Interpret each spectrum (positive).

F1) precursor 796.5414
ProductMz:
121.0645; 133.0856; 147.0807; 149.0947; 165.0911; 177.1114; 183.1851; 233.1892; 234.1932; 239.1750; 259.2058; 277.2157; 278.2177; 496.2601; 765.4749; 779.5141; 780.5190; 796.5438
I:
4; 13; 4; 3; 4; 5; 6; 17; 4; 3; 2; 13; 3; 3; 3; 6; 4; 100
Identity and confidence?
Tentatively Triton X-100.13, CC(C)(C)CC(C)(C)c1ccc(OCCOCCOCCOCCOCCOCCOCCOCCOCCOCCOCCOCCOCCO)cc1 (C40H74O14, [M+NH4]+). Estimated probability 0.53. It comes off at 5.3 min.
Candidates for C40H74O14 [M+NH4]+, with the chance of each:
- Triton X-100.13, CC(C)(C)CC(C)(C)c1ccc(OCCOCCOCCOCCOCCOCCOCCOCCOCCOCCOCCOCCOCCO)cc1, p=0.53
- CCCCCCCCc1ccc(OCCOCCOCCOCCOCCOCCOCCOCCOCCOCCOCCOCCOCCO)cc1, p=0.11
- none of these, p=0.36
Assigned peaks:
- m/z 796.5438 C40H78NO14+ (precursor)
- m/z 779.5141 C40H75O14+ (NH3 lost)
- m/z 277.2157 C18H29O2+
- m/z 259.2058 C18H27O+
- m/z 233.1892 C16H25O+
- m/z 177.1114 C8H17O4+
- m/z 165.0911 C10H13O2+
- m/z 147.0807 C10H11O+
- m/z 133.0856 C6H13O3+
- m/z 121.0645 C8H9O+

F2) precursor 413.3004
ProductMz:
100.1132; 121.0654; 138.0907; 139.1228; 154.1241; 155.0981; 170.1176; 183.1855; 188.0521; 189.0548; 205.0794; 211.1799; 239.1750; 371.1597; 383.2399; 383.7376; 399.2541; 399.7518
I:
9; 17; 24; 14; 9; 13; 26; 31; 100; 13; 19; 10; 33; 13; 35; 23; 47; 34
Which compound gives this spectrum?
The ion is C22H41N2O5+. Another ion of the same compound would help confirm this. Much of the strong signal is not assigned to this ion. It comes off at 5.3 min.

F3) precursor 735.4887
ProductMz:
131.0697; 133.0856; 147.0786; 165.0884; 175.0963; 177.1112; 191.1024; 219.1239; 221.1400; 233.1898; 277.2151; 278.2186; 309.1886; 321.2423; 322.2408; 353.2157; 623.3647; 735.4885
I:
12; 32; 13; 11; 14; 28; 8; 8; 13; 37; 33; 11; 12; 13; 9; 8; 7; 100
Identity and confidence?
[M+H]+ of C38H70O13; a weak lead is CCCCCCCCc1ccc(OCCOCCOCCOCCOCCOCCOCCOCCOCCOCCOCCOCCO)cc1 or something close to it. Estimated probability 0.50. It comes off at 5.3 min.
Candidates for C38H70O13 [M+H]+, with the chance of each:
- CC(C)(C)CC(C)(C)c1ccc(OCCOCCOCCOCCOCCOCCOCCOCCOCCOCCOCCOCCO)cc1, p=0.30
- CCCCCCCCc1ccc(OCCOCCOCCOCCOCCOCCOCCOCCOCCOCCOCCOCCO)cc1, p=0.16
- none of these, p=0.54
Assigned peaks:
- m/z 735.4885 C38H71O13+ (precursor)
- m/z 623.3647 C30H55O13+
- m/z 353.2157 C16H33O8+
- m/z 321.2423 C20H33O3+
- m/z 309.1886 C14H29O7+
- m/z 277.2151 C18H29O2+
- m/z 233.1898 C16H25O+
- m/z 219.1239 C10H19O5+
- m/z 177.1112 C8H17O4+
- m/z 175.0963 C8H15O4+
- m/z 133.0856 C6H13O3+
- m/z 131.0697 C6H11O3+

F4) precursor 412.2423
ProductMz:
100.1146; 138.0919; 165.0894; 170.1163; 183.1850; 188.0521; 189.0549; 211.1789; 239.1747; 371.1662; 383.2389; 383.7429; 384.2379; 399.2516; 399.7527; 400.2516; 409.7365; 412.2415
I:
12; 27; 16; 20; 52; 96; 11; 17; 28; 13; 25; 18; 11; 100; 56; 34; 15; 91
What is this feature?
Low-mass fragments fit 138.0919 C8H12NO+. It comes off at 5.3 min.

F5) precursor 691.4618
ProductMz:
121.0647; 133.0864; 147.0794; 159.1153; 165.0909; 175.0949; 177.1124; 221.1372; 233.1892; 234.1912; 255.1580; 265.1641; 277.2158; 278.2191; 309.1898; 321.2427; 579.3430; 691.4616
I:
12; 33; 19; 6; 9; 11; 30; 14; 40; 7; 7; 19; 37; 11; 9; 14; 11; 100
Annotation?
[M+H]+ of C36H66O12; a weak lead is Octoxynol-11, CC(C)(C)CC(C)(C)c1ccc(OCCOCCOCCOCCOCCOCCOCCOCCOCCOCCOCCO)cc1 or something close to it. Estimated probability 0.51. It comes off at 5.3 min.
Candidates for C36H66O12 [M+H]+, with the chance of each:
- Octoxynol-11, CC(C)(C)CC(C)(C)c1ccc(OCCOCCOCCOCCOCCOCCOCCOCCOCCOCCOCCO)cc1, p=0.34
- CCCCCCCCc1ccc(OCCOCCOCCOCCOCCOCCOCCOCCOCCOCCOCCO)cc1, p=0.11
- none of these, p=0.55
Assigned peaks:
- m/z 691.4616 C36H67O12+ (precursor)
- m/z 321.2427 C20H33O3+
- m/z 309.1898 C14H29O7+
- m/z 277.2158 C18H29O2+
- m/z 265.1641 C12H25O6+
- m/z 255.1580 C14H23O4+
- m/z 233.1892 C16H25O+
- m/z 221.1372 C10H21O5+
- m/z 177.1124 C8H17O4+
- m/z 165.0909 C10H13O2+
- m/z 147.0794 C10H11O+
- m/z 133.0864 C6H13O3+
- m/z 121.0647 C8H9O+

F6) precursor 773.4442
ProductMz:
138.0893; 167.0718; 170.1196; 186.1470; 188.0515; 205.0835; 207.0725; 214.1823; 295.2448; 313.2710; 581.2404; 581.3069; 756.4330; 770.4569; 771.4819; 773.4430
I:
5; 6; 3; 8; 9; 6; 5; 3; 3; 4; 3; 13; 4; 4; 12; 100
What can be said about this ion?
Tentative composition C38H70KO13+. Another ion of the same compound would help confirm this. It comes off at 5.3 min.

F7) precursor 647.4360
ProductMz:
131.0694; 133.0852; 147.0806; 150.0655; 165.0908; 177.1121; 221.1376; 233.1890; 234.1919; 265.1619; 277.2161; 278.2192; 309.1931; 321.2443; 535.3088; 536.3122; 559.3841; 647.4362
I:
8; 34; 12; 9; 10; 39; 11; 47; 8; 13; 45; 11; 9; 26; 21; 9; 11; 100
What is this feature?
[M+H]+ of C34H62O11; a weak lead is Oxtoxynol-10, CC(C)(C)CC(C)(C)c1ccc(OCCOCCOCCOCCOCCOCCOCCOCCOCCOCCO)cc1 or something close to it. Estimated probability 0.52. It comes off at 5.3 min.
Candidates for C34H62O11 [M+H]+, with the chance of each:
- Oxtoxynol-10, CC(C)(C)CC(C)(C)c1ccc(OCCOCCOCCOCCOCCOCCOCCOCCOCCOCCO)cc1, p=0.36
- CCCCCC(C)(C)c1ccc(OCCOCCOCCOCCOCCOCCOCCOCCOCCOCCO)cc1, p=0.06
- CCCCCCCCc1ccc(OCCOCCOCCOCCOCCOCCOCCOCCOCCOCCO)cc1, p=0.03
- none of these, p=0.55
Assigned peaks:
- m/z 647.4362 C34H63O11+ (precursor)
- m/z 559.3841 C30H55O9+ (C4H8O2 lost)
- m/z 535.3088 C26H47O11+
- m/z 321.2443 C20H33O3+
- m/z 277.2161 C18H29O2+
- m/z 233.1890 C16H25O+
- m/z 221.1376 C10H21O5+
- m/z 177.1121 C8H17O4+
- m/z 165.0908 C10H13O2+
- m/z 147.0806 C10H11O+
- m/z 133.0852 C6H13O3+
- m/z 131.0694 C6H11O3+

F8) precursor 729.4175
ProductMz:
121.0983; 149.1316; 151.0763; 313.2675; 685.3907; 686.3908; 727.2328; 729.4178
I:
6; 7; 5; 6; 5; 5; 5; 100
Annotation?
Tentative composition C36H66KO12+. Another ion of the same compound would help confirm this. It comes off at 5.4 min.

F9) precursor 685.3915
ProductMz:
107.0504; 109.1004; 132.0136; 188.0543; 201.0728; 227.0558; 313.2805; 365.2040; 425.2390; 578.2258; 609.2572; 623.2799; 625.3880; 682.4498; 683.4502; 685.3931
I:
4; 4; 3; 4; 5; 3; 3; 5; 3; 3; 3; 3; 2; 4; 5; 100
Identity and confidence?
Tentative composition C34H62KO11+. Another ion of the same compound would help confirm this. It comes off at 5.4 min.

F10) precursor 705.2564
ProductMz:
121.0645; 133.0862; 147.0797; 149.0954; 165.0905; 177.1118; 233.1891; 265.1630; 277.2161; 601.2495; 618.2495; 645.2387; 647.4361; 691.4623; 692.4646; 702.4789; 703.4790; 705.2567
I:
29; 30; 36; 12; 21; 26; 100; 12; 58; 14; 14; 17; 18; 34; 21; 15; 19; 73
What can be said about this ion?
Low-mass fragments fit 133.0862 C6H13O3+. Ranked ion formulas (unconfirmed): C31H45O18+ (69% of fragment height). It comes off at 5.4 min.

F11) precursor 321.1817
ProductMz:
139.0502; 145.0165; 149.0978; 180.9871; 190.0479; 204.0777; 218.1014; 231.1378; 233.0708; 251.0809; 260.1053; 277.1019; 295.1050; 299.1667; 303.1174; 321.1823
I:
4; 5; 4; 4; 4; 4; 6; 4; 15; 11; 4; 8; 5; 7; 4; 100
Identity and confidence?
Tentative composition C20H26NaO2+. Another ion of the same compound would help confirm this. It comes off at 5.4 min.

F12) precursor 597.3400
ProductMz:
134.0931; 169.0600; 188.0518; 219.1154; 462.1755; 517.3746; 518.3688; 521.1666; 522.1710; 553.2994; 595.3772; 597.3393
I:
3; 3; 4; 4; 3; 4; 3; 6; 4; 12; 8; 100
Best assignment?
The ion is C30H54KO9+. Another ion of the same compound would help confirm this. It comes off at 5.5 min.

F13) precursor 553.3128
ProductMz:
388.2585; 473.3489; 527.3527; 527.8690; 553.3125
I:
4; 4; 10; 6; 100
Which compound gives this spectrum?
Tentative composition C28H50KO8+. Another ion of the same compound would help confirm this. It comes off at 5.5 min.

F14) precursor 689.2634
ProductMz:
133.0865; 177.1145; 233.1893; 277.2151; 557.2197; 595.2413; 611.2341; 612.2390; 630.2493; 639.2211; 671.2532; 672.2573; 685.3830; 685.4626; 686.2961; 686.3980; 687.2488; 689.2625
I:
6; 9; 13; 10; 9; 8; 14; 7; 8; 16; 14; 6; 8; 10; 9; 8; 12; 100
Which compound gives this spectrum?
Neutral losses: H2O to 671.2532, C5H8O4 to 557.2197. Low-mass fragments fit 133.0865 C6H13O3+. Ranked ion formulas (unconfirmed): C29H46NaO17+ (75% of fragment height). It comes off at 5.5 min.

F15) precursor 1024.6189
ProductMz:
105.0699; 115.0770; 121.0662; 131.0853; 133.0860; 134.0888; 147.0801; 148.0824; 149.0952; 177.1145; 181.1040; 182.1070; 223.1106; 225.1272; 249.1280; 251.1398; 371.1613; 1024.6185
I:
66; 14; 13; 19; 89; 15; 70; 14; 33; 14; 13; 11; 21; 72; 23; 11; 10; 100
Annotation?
Low-mass fragments fit 131.0853 C10H11+, 105.0699 C8H9+. It comes off at 5.6 min.

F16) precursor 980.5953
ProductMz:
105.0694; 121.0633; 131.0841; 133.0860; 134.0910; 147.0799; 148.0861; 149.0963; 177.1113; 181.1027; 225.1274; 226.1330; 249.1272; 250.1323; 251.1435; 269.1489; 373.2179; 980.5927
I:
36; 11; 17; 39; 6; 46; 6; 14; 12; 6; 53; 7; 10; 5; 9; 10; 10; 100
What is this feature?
Low-mass fragments fit 149.0963 C10H13O+, 105.0694 C8H9+. It comes off at 5.6 min.

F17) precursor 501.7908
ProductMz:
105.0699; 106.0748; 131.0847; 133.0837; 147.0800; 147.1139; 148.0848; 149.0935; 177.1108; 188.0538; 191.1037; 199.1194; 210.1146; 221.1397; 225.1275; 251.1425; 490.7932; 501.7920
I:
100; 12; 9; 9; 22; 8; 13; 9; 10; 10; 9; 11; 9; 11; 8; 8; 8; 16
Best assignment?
Low-mass fragments fit 105.0699 C8H9+. It comes off at 5.6 min.

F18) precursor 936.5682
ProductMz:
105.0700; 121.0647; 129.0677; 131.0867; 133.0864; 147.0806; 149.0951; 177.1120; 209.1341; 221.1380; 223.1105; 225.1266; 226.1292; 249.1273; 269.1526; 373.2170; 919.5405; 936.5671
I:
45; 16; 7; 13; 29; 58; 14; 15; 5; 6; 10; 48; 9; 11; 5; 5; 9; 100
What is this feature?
Neutral losses: NH3 to 919.5405. Low-mass fragments fit 133.0864 C6H13O3+, 105.0700 C8H9+. It comes off at 5.6 min.

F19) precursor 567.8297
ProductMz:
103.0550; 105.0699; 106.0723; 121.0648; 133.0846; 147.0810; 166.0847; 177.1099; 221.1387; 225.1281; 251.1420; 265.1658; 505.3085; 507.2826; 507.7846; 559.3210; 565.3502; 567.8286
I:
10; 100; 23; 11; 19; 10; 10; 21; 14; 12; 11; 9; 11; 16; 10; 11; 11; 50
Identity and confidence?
Low-mass fragments fit 105.0699 C8H9+, 103.0550 C8H7+. It comes off at 5.6 min.

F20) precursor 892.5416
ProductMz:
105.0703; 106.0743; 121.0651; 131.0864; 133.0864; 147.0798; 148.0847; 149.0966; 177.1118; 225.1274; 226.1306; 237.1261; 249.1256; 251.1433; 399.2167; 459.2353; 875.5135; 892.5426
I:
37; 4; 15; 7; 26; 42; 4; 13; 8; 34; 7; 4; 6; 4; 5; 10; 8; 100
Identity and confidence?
Tentative composition C48H78NO14+. Estimated probability 0.59. It comes off at 5.7 min.
Candidates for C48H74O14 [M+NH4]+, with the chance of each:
- CC(c1ccccc1)c1ccc(OCCOCCOCCOCCOCCOCCOCCOCCOCCOCCOCCOCCOCCO)c(C(C)c2ccccc2)c1, p=0.23
- none of these, p=0.77
Assigned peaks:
- m/z 892.5426 C48H78NO14+ (precursor)
- m/z 875.5135 C48H75O14+ (NH3 lost)
- m/z 459.2353 C26H35O7+
- m/z 399.2167 C24H31O5+
- m/z 251.1433 C18H19O+
- m/z 249.1256 C18H17O+
- m/z 237.1261 C17H17O+
- m/z 225.1274 C16H17O+
- m/z 149.0966 C10H13O+
- m/z 147.0798 C10H11O+
- m/z 131.0864 C10H11+
- m/z 121.0651 C8H9O+
- m/z 105.0703 C8H9+

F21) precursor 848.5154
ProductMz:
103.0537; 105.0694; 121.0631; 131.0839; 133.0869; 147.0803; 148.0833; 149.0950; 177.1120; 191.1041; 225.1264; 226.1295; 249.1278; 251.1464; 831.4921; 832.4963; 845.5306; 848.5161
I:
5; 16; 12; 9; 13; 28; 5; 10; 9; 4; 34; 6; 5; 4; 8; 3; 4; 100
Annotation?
Low-mass fragments fit 105.0694 C8H9+, 103.0537 C8H7+. It comes off at 5.7 min.

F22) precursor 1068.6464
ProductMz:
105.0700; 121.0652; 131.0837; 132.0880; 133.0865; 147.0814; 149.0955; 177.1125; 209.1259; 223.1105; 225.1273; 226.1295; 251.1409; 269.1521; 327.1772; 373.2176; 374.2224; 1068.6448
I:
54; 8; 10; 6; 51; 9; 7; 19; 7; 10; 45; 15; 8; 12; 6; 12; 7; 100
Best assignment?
Low-mass fragments fit 133.0865 C6H13O3+, 121.0652 C8H9O+, 105.0700 C8H9+. It comes off at 5.7 min.

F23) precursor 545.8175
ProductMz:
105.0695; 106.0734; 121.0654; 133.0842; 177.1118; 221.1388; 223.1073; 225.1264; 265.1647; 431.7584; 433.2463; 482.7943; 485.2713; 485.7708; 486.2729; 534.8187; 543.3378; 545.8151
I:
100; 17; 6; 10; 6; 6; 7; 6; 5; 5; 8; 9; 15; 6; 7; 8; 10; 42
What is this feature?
Low-mass fragments fit 121.0654 C8H9O+, 105.0695 C8H9+. It comes off at 5.7 min.

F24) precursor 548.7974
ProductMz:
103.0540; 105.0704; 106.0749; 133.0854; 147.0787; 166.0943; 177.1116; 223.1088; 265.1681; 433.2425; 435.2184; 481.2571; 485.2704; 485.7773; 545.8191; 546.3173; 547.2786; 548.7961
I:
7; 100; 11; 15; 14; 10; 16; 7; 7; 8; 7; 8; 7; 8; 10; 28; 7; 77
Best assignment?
Low-mass fragments fit 105.0704 C8H9+, 103.0540 C8H7+. It comes off at 5.7 min.

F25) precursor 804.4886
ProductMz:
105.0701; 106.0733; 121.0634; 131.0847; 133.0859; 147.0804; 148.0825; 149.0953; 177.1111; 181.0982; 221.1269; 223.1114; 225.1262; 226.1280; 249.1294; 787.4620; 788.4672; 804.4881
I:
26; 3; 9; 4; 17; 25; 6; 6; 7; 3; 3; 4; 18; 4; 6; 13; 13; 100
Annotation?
Likely formula C44H66O12 ([M+NH4]+, ion C44H70NO12+). A better scan would help confirm this. Estimated probability 0.80. It comes off at 5.7 min.
Assigned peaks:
- m/z 804.4881 C44H70NO12+ (precursor)
- m/z 788.4672 C44H68O12+•
- m/z 787.4620 C44H67O12+ (NH3 lost)
- m/z 225.1262 C16H17O+
- m/z 223.1114 C16H15O+
- m/z 149.0953 C10H13O+
- m/z 147.0804 C10H11O+
- m/z 131.0847 C10H11+
- m/z 105.0701 C8H9+

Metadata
Organism or sample type: Cyanobacteria
Acquired on: maXis
Dataset: Cyanobacteria Plate 32 33 34
Tags: cyanobacterial extracts
MassIVE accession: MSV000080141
